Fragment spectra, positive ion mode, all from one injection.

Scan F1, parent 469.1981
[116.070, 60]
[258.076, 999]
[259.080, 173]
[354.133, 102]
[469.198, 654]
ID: Low-mass fragments fit 116.070 C5H10NO2+. Tentative formulas, best first: C25H29N2O7+ 0.19. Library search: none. RT 274 s.

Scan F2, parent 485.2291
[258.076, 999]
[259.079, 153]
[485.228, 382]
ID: Tentative formulas, best first: C26H33N2O7+ 0.14. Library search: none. RT 281 s.

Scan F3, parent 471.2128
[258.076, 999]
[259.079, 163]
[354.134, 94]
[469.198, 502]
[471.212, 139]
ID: Tentative formulas, best first: C25H31N2O7+ 0.22. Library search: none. RT 272 s.

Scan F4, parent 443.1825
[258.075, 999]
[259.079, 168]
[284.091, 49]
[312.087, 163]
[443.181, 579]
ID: Tentative composition C23H27N2O7+. RT 250 s.
Peak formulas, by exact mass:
- 258.075 C14H12NO4+
- 284.091 C16H14NO4+
- 312.087 C17H14NO5+
- 443.181 C23H27N2O7+ precursor

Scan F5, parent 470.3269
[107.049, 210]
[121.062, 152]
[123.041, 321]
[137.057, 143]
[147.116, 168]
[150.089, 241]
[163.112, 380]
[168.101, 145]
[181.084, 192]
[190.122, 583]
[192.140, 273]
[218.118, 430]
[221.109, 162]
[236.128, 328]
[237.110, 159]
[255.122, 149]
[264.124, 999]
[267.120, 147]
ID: Ion C29H44NO4+, likely [M+H]+ of C29H43NO4; structure open. A better scan would help confirm this. RT 360 s.
Ranked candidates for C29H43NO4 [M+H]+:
- CCC(C)C1OC(=O)C(Cc2ccccc2)NC(=O)C(C)CC(C)=CC(C)C(O)C(C)=CC1C 0.14
- not listed 0.86
Peak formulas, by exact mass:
- 107.049 C7H7O+
- 147.116 C11H15+
- 163.112 C11H15O+
- 168.101 C9H14NO2+
- 181.084 C10H13O3+
- 190.122 C12H16NO+
- 218.118 C13H16NO2+
- 236.128 C13H18NO3+

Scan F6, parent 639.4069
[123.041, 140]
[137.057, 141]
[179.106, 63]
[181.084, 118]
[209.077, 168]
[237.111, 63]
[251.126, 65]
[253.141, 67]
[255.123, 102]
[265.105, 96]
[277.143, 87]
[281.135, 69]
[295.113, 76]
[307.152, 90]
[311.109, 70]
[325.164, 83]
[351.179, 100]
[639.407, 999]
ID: Tentative formulas, best first: C33H60NaO10+ 0.13. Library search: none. RT 326 s.

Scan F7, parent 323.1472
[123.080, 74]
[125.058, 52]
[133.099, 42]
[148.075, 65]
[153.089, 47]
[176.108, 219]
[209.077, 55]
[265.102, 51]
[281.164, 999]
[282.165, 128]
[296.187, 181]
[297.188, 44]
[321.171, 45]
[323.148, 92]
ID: Tentative composition C15H24NaO6+. The call may need more than this one scan. Some main peaks are unassigned, so the spectrum may be mixed. RT 310 s.

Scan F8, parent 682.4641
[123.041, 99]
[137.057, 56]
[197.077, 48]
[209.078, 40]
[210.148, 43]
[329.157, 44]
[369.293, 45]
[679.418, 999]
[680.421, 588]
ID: Tentative composition C36H64N3O9+. A better scan would help confirm this. Some main peaks are unassigned, so the spectrum may be mixed. RT 361 s.

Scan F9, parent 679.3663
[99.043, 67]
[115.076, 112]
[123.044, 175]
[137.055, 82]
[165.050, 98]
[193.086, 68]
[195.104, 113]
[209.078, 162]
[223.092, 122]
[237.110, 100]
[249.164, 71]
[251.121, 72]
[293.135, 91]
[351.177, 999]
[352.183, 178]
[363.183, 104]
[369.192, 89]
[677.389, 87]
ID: Likely CCCCCCCCCCC(C(=O)O)C1(C(=O)O)CCC(=O)O1 or a close isomer (C17H28O6, [2M+Na]+). This ion alone may not settle the call. RT 276 s.
Peak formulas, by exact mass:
- 99.043 C5H7O2+
- 115.076 C6H11O2+
- 165.050 C7H10NaO3+
- 193.086 C11H13O3+
- 223.092 C10H16NaO4+
- 249.164 C19H21+
- 369.192 C19H29O7+

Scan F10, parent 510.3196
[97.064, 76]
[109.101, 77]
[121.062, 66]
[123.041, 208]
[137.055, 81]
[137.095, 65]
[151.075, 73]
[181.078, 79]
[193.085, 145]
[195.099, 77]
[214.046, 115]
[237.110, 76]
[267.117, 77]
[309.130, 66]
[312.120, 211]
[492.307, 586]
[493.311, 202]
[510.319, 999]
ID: Mass differences fit H2O to 492.307. Low-mass fragments fit 109.101 C8H13+. Tentative formulas, best first: C26H44N3O7+ 0.15. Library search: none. RT 359 s.

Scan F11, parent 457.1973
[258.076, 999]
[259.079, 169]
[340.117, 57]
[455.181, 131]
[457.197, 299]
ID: Tentative formulas, best first: C24H29N2O7+ 0.34. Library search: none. RT 261 s.

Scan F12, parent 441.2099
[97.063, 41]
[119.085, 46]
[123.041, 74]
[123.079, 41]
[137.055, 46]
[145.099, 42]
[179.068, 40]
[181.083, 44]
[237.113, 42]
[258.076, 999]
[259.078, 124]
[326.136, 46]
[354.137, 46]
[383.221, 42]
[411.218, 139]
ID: Tentative composition C20H34NaO9+. A better scan would help confirm this. Some main peaks are unassigned, so the spectrum may be mixed. RT 257 s.

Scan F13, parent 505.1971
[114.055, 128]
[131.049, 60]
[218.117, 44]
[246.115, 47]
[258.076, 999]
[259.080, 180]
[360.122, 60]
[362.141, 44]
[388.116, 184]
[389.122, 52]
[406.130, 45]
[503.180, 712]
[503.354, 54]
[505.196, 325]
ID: Tentative composition C28H29N2O7+. RT 267 s.
Peak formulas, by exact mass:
- 114.055 C5H8NO2+
- 131.049 C9H7O+
- 218.117 C13H16NO2+
- 258.076 C14H12NO4+
- 360.122 C22H18NO4+
- 388.116 C23H18NO5+
- 505.196 C28H29N2O7+ precursor

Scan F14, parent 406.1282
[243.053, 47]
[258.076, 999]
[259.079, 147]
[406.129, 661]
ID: Tentative formulas, best first: C15H24N3O8S+ 0.09. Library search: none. RT 259 s.

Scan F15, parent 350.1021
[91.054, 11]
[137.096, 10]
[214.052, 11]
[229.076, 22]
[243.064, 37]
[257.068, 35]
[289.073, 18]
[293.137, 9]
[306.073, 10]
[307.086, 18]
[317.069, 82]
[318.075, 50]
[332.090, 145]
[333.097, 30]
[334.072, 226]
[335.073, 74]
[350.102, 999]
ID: Tentative composition C20H16NO5+. RT 251 s.
Peak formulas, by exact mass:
- 91.054 C7H7+
- 243.064 C14H11O4+
- 306.073 C18H12NO4+
- 318.075 C19H12NO4+
- 332.090 C20H14NO4+
- 334.072 C19H12NO5+
- 350.102 C20H16NO5+ precursor

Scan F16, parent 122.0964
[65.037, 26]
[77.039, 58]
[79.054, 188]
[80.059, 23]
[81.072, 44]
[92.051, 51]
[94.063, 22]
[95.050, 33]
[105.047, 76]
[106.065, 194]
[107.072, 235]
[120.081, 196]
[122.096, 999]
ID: Ion C8H12N+, likely [M+H]+ of C8H11N; structure open. RT 504 s.
Ranked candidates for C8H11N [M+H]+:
- 2,4,6-Trimethylpyridine, Cc1cc(C)nc(C)c1 0.21
- 3,5-Xylidine, Cc1cc(C)cc(N)c1 0.04
- 2,3-Xylidine, Cc1cccc(N)c1C 0.03
- 2,4-Dimethylaniline, Cc1ccc(N)c(C)c1 0.03
- not listed 0.69
Peak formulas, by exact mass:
- 77.039 C6H5+
- 79.054 C6H7+
- 106.065 C7H8N+
- 122.096 C8H12N+ precursor

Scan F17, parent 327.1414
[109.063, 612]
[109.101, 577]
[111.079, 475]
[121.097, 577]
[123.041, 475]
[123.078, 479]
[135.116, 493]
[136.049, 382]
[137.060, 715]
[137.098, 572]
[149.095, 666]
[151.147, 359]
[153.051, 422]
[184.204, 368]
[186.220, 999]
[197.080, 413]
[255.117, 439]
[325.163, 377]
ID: Tentative composition C14H24NaO7+. The call may need more than this one scan. RT 314 s.
Peak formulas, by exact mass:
- 109.063 C5H10NaO+
- 109.101 C8H13+
- 123.078 C6H12NaO+
- 135.116 C10H15+
- 149.095 C10H13O+
- 151.147 C11H19+
- 153.051 C6H10NaO3+
- 197.080 C10H13O4+

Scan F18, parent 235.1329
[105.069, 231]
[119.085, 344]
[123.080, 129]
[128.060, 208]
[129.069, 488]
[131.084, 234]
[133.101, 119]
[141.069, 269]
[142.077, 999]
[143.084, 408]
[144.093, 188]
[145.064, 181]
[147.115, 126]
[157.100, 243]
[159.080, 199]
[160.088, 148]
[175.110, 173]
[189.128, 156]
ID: Ion C14H19O3+, likely [M+H]+ of C14H18O3; structure open. RT 276 s.
Ranked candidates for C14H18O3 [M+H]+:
- CC=C(C)C=C(C)c1oc(=O)cc(OC)c1C 0.23
- Phomenin B, CC=C(C)C=C(C)c1cc(OC)c(C)c(=O)o1 0.10
- not listed 0.67
Peak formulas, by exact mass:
- 105.069 C8H9+
- 119.085 C9H11+
- 123.080 C8H11O+
- 129.069 C10H9+
- 131.084 C10H11+
- 133.101 C10H13+
- 141.069 C11H9+
- 145.064 C10H9O+
- 147.115 C11H15+
- 157.100 C12H13+
- 159.080 C11H11O+
- 175.110 C12H15O+
- 189.128 C13H17O+

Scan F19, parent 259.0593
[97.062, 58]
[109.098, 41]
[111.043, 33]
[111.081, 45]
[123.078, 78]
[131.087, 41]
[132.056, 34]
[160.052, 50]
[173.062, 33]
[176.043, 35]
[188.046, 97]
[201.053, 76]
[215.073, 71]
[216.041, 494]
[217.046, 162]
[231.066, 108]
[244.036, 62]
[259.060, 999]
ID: Ion C14H11O5+, likely [M+H]+ of C14H10O5; structure open. RT 251 s.
Peak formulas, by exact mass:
- 111.043 C6H7O2+
- 201.053 C12H9O3+
- 231.066 C13H11O4+
- 259.060 C14H11O5+ precursor

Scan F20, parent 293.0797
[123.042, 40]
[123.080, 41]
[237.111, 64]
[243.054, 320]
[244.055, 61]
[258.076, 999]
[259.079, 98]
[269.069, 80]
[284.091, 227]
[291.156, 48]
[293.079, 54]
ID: Tentative composition C16H14NaO4+. This ion alone may not settle the call. Some main peaks are unassigned, so the spectrum may be mixed. RT 248 s.

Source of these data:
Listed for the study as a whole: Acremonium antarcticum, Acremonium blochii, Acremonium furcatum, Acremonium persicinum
Instrument: impact HD
Preparation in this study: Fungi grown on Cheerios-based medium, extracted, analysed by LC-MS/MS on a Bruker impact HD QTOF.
Medium: Cheerios-based medium
Method: LC-MS/MS, Bruker impact HD
Data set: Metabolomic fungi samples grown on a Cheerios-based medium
